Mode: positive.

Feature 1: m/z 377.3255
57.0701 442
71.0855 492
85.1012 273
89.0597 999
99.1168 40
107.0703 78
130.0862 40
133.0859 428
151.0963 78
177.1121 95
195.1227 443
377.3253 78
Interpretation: [M+H]+ of C21H44O5; a weak lead is 2-[2-[2-(2-tridecoxyethoxy)ethoxy]ethoxy]ethanol, CCCCCCCCCCCCCOCCOCCOCCOCCO or something close to it. Likely class: Organooxygen compounds. (p = 0.58). Elutes at 15.6 min.
Ranked candidates for C21H44O5 [M+H]+: 2-[2-[2-(2-tridecoxyethoxy)ethoxy]ethoxy]ethanol, CCCCCCCCCCCCCOCCOCCOCCOCCO, p=0.58 | other, p=0.42

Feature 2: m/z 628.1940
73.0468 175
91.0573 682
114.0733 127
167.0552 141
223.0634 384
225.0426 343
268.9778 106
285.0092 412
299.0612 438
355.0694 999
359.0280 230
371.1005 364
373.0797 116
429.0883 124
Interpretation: Reads as siloxane background ion. (p = 0.95). Elutes at 15.6 min.

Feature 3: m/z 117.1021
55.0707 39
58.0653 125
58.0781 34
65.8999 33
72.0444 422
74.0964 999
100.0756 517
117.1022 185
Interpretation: Precursor loses NH3 to 100.0756, HNCO to 74.0964, C2H7N to 72.0444. Peaks explained: 100.0756 C5H10NO+, 74.0964 C4H12N+, 72.0444 C3H6NO+. [M+H]+ of C5H12N2O, probably 1,1-diethylurea, CCN(CC)C(N)=O. Likely class: Organic carbonic acids and derivatives. (p = 0.75). Elutes at 15.7 min.
Ranked candidates for C5H12N2O [M+H]+: 1,1-diethylurea, CCN(CC)C(N)=O, p=0.75 | other, p=0.25

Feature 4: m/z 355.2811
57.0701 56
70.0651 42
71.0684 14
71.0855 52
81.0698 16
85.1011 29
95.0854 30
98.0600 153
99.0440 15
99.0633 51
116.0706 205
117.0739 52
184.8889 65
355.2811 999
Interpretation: Small ions: 116.0706 C5H10NO2+, 98.0600 C5H8NO+, 95.0854 C7H11+, 85.1011 C6H13+, 81.0698 C6H9+, 71.0855 C5H11+, 70.0651 C4H8N+, 57.0701 C4H9+. Possible markers: 70.0651 (proline immonium). Elutes at 15.7 min.

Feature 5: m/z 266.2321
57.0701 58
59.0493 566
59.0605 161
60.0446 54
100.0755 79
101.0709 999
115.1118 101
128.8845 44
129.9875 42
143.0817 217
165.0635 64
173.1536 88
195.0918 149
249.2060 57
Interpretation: The ion is C13H32NO4+. Another ion of the same compound would help confirm this. Some main peaks are unassigned, so the spectrum may be mixed. Elutes at 15.7 min.

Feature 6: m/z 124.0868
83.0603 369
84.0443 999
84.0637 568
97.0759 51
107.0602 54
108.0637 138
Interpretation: The ion is C6H10N3+. Some main peaks are unassigned, so the spectrum may be mixed. Elutes at 15.8 min.

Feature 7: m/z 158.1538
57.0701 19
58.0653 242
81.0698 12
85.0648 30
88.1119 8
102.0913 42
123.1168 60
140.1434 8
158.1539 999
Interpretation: Precursor loses H2O + NH3 to 123.1168, C4H8 to 102.0913. [M+H]+ of C9H19NO; best candidate, uncertain: 2,2,6,6-Tetramethyl-4-piperidinol, CC1(C)CC(O)CC(C)(C)N1. (p = 0.63). Elutes at 15.8 min.
Ranked candidates for C9H19NO [M+H]+: 2,2,6,6-Tetramethyl-4-piperidinol, CC1(C)CC(O)CC(C)(C)N1, p=0.63 | other, p=0.37

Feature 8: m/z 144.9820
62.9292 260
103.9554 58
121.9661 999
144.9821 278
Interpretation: Reads as inorganic or metal-containing ion. (p = 0.80). Elutes at 15.8 min.

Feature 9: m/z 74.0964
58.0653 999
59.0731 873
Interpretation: The ion is C4H12N+. (p = 1.00). Elutes at 15.8 min.
Ranked candidates: Tetramethylammonium, C[N+](C)(C)C as [M]+, p=0.30 | N,N-Dimethylethylamine, CCN(C)C as [M+H]+, p=0.09 | other, p=0.61

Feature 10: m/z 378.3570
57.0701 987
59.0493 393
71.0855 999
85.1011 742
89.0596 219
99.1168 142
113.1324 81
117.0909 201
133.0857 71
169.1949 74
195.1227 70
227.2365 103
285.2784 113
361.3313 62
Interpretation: Assigned ions: 117.0909 C6H13O2+, 99.1168 C7H15+, 85.1011 C6H13+, 71.0855 C5H11+, 59.0493 C3H7O+, 57.0701 C4H9+. [M+NH4]+ of C21H44O4; a weak lead is 1-[1-(1-dodecoxypropan-2-yloxy)propan-2-yloxy]propan-2-ol, CCCCCCCCCCCCOCC(C)OCC(C)OCC(C)O or something close to it. (p = 0.68). Elutes at 15.8 min.
Ranked candidates for C21H44O4 [M+NH4]+: 1-[1-(1-dodecoxypropan-2-yloxy)propan-2-yloxy]propan-2-ol, CCCCCCCCCCCCOCC(C)OCC(C)OCC(C)O, p=0.68 | 2-[2-(2-dodecoxypropoxy)propoxy]propan-1-ol, CCCCCCCCCCCCOC(C)COC(C)COC(C)CO, p=0.08 | other, p=0.24

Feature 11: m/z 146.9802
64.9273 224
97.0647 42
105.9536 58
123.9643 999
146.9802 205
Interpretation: Likely magnesium adduct ion: MgC2H4N2O2Cl+. (p = 0.69). Elutes at 15.8 min.

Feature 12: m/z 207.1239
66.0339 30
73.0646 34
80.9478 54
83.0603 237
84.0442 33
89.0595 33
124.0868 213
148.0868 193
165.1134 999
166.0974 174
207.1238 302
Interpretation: Precursor loses C2H2O to 165.1134. Ion C10H15N4O+, likely [M+H]+ of C10H14N4O; structure open. (p = 0.81). Elutes at 15.8 min.

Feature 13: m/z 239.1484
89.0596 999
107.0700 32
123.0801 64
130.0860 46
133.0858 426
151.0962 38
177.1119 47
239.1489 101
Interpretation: Likely pentaethylene glycol, OCCOCCOCCOCCOCCO or a close isomer (C10H22O6, [M+H]+). Likely class: Organooxygen compounds. (p = 0.81). Elutes at 15.9 min.
Ranked candidates for C10H22O6 [M+H]+: pentaethylene glycol, OCCOCCOCCOCCOCCO, p=0.44 | other, p=0.56

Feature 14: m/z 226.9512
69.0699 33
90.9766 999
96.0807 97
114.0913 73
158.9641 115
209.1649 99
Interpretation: Likely salt cluster ion: C3H3O6Na4+. This scan alone may not settle the call. (p = 0.95). Elutes at 15.9 min.

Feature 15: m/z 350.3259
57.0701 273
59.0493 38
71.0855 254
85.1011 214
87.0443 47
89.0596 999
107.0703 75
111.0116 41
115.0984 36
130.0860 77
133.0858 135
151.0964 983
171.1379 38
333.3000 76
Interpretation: [M+NH4]+ of C19H40O4; a weak lead is 2-[2-(2-tridecoxyethoxy)ethoxy]ethanol, CCCCCCCCCCCCCOCCOCCOCCO or something close to it. Likely class: Organooxygen compounds. (p = 0.57). Elutes at 15.9 min.
Ranked candidates for C19H40O4 [M+NH4]+: 2-[2-(2-tridecoxyethoxy)ethoxy]ethanol, CCCCCCCCCCCCCOCCOCCOCCO, p=0.57 | 2-[2-[2-(11-methyldodecoxy)ethoxy]ethoxy]ethanol, CC(C)CCCCCCCCCCOCCOCCOCCO, p=0.07 | other, p=0.36

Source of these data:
Sample origin: Komagataella phaffii
Acquired on: Q Exactive HF
Method: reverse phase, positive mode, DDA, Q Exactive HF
Data set: Komagataella phaffii metabolites RP ACN
